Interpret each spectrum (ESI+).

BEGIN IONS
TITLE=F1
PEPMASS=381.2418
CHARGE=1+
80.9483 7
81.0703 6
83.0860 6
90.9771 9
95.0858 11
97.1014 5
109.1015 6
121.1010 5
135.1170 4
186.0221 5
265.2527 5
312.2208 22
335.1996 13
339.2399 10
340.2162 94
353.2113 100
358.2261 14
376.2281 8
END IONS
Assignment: Best ion formula, uncertain: C25H33O3+. The call may need more than this one scan. RT 2.9 min. CE 25.

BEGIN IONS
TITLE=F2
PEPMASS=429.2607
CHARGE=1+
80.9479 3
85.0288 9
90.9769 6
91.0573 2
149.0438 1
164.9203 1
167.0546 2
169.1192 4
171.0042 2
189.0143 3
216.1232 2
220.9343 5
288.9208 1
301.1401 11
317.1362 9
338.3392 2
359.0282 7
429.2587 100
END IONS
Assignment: Low-mass fragments fit 85.0288 C4H5O2+. No formula scored well. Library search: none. RT 2.9 min. CE 25.

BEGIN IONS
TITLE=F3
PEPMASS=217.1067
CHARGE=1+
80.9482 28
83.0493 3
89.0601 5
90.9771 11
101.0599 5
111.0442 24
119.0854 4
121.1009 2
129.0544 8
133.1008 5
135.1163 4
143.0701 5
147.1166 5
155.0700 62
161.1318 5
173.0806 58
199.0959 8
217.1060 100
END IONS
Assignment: C10H17O5+; most likely C10H16O5 as [M+H]+. No structure assigned. Confidence 0.79. RT 2.9 min. CE 25.
Possible structures (probability): Lactone G (AA-DEG), O=C1CCCCC(=O)OCCOCCO1 as [M+H]+ 0.29; bis(2-hydroxyethyl) hexanedioate, O=C(CCCCC(=O)OCCO)OCCO as [M+H-H2O]+ 0.05; other 0.66
Peaks: 217.1060 = C10H17O5+ precursor; 199.0959 = C10H15O4+ (H2O lost); 173.0806 = C8H13O4+ (C2H4O lost); 155.0700 = C8H11O3+ (C2H6O2 lost); 143.0701 = C7H11O3+ (C3H6O2 lost); 129.0544 = C6H9O3+ (C4H8O2 lost); 121.1009 = C9H13+ (CH4O5 lost); 119.0854 = C9H11+ (CH6O5 lost); 111.0442 = C6H7O2+; 101.0599 = C5H9O2+; 89.0601 = C4H9O2+; 83.0493 = C5H7O+

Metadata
Sample origin: Homo sapiens
Mass spectrometer: ABI Sciex 6600 TripleTOF
Study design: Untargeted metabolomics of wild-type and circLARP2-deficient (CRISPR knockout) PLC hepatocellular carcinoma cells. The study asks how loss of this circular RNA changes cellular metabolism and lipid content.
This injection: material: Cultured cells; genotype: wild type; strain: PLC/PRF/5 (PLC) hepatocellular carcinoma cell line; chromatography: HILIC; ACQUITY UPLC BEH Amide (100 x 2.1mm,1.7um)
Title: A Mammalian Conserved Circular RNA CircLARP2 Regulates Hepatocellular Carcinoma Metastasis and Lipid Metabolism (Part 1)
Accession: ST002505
